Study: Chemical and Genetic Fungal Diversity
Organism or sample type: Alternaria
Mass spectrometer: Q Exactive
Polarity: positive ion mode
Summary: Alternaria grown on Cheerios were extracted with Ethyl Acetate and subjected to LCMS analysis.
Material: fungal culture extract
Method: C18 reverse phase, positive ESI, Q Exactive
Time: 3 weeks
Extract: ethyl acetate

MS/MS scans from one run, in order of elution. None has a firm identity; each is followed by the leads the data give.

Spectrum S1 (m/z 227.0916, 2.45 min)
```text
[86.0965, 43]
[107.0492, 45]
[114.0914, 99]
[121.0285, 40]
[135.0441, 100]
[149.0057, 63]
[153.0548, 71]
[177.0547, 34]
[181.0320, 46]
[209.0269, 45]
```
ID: Small ions: 153.0548 C8H9O3+, 107.0492 C7H7O+. Formula: undetermined. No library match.

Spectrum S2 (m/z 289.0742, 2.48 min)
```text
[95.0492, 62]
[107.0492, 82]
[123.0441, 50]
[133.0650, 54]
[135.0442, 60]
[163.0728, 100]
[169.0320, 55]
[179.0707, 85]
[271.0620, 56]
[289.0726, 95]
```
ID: Small ions: 123.0441 C7H7O2+, 107.0492 C7H7O+, 95.0492 C6H7O+. Formula: undetermined. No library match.

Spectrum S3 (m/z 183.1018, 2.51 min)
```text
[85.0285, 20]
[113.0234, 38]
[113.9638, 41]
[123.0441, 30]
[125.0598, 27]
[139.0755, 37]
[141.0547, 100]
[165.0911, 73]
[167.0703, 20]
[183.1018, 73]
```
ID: Ion C10H15O3+, likely [M+H]+ of C10H14O3; structure open.
Fragment ions: 85.0285 C4H5O2+; 113.0234 C5H5O3+; 123.0441 C7H7O2+; 125.0598 C7H9O2+; 139.0755 C8H11O2+; 141.0547 C7H9O3+; 165.0911 C10H13O2+; 167.0703 C9H11O3+; 183.1018 precursor
